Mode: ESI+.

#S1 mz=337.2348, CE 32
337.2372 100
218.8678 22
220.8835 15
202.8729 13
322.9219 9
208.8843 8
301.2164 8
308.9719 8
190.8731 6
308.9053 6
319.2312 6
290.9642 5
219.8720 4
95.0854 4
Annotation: Best ion formula, uncertain: C18H34NaO4+. This ion alone may not settle the call. The spectrum may be mixed. Eluted at 835 s.

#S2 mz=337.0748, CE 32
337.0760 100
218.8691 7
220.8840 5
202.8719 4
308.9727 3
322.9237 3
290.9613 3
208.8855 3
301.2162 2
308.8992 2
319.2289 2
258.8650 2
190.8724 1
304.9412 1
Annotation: Likely iron adduct ion: Fe2C9H27N3O3+. (p = 0.53). Eluted at 835 s.

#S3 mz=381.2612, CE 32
381.2619 100 C20H38NaO5+ (precursor)
171.0628 23 C6H12NaO4+
173.0786 4 C6H14NaO4+
171.0964 1
Annotation: C20H38NaO5+; most likely C20H38O5 as [M+Na]+. No structure assigned. This scan alone may not settle the call. (p = 0.78). Eluted at 835 s.

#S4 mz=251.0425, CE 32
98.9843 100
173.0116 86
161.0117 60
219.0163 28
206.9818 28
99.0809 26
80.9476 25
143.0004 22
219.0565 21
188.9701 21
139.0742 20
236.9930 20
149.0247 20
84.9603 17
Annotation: Reads as metal adduct ion. (p = 0.53) The spectrum may be mixed. Eluted at 835 s.

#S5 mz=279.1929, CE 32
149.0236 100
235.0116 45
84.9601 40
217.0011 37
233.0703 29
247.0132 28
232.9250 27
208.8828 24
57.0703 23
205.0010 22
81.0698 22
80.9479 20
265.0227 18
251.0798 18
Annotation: Fragments with one fitting formula: 81.0698 C6H9+, 57.0703 C4H9+. Formula: undetermined. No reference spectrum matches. The spectrum may be mixed. Eluted at 835 s.

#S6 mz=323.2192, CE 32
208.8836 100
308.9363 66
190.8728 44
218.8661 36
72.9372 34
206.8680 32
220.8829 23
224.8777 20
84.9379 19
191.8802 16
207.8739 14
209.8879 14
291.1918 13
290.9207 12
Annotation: Ion formula C17H32NaO4+; adduct and structure open. This ion alone may not settle the call. Some main peaks are unassigned, so the spectrum may be mixed. The spectrum may be mixed. Eluted at 835 s.

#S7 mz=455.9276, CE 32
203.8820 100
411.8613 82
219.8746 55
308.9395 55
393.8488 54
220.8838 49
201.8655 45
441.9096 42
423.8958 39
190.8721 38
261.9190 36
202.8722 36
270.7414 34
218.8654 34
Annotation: Reads as inorganic or metal-containing ion. (p = 0.80). Eluted at 836 s.

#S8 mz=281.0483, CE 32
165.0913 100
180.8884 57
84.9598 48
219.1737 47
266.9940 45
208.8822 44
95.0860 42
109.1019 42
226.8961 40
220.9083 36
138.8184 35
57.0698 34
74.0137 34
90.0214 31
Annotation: Reads as inorganic or metal-containing ion. This scan alone may not settle the call. (p = 0.78) The spectrum may be mixed. Eluted at 836 s.

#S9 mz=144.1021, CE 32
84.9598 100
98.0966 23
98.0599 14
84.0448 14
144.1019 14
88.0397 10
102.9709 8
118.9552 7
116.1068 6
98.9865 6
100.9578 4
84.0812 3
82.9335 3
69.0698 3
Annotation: Ion formula C7H14NO2+; adduct and structure open. Some main peaks are unassigned, so the spectrum may be mixed. Eluted at 836 s.

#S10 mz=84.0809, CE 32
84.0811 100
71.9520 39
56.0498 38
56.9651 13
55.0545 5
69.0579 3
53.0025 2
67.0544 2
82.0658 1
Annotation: Ion formula C5H10N+; adduct and structure open. This scan alone may not settle the call. The spectrum may be mixed. Eluted at 836 s.

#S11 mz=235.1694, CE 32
235.1695 100 C15H23O2+ (precursor)
179.1068 19 C11H15O2+ from *c1cc(C=O)cc(C(C)(C)C)c1O
57.0702 9 C4H9+ from *C(C)(C)C
206.9274 1
140.8946 1
84.9595 1
207.0538 1
123.0434 1 C7H7O2+
189.0457 1
80.9477 1
129.1390 1
188.9178 1
Annotation: [M+H]+ of C15H22O2, probably 3,5-Ditert-butyl-4-hydroxybenzaldehyde, CC(C)(C)c1cc(C=O)cc(C(C)(C)C)c1O. (p = 0.87). Eluted at 836 s.
Chance of each structure for C15H22O2 [M+H]+: 3,5-Ditert-butyl-4-hydroxybenzaldehyde, CC(C)(C)c1cc(C=O)cc(C(C)(C)C)c1O: 87% | 3,5-Di-tert-butylsalicylaldehyde, CC(C)(C)c1cc(C=O)c(O)c(C(C)(C)C)c1: 6% | other: 7%

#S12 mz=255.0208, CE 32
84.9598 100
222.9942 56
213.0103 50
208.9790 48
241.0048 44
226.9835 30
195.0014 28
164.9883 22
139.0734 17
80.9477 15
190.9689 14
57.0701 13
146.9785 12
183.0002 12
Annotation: Likely calcium adduct ion: CaC6H15O6S+. (p = 0.57) The spectrum may be mixed. Eluted at 836 s.

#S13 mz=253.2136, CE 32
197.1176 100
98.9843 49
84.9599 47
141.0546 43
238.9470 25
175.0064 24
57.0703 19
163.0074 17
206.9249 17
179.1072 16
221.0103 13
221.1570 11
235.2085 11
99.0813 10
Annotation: Fragments with one fitting formula: 57.0703 C4H9+. Formula: undetermined. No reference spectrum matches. The spectrum may be mixed. Eluted at 836 s.

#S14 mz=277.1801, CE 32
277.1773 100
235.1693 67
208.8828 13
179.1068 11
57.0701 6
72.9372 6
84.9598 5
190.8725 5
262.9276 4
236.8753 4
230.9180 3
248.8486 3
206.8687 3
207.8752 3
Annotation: Losses from the precursor: C2H2O to 235.1693. Fragments with one fitting formula: 57.0701 C4H9+. Ranked ion formulas (unconfirmed): C17H25O3+, score 0.20. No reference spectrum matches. The spectrum may be mixed. Eluted at 836 s.

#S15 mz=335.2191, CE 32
335.2184 100 C18H32NaO4+ (precursor)
317.2089 2 C18H30NaO3+
299.1991 2
80.9478 1
289.1217 1
303.1356 1
216.8782 1
218.8870 1
133.0621 1 C7H10NaO+
Annotation: Best ion formula, uncertain: C18H32NaO4+. (p = 0.78). Eluted at 837 s.

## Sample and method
Instrument: Thermo Q Exactive HF-X Orbitrap
Preparation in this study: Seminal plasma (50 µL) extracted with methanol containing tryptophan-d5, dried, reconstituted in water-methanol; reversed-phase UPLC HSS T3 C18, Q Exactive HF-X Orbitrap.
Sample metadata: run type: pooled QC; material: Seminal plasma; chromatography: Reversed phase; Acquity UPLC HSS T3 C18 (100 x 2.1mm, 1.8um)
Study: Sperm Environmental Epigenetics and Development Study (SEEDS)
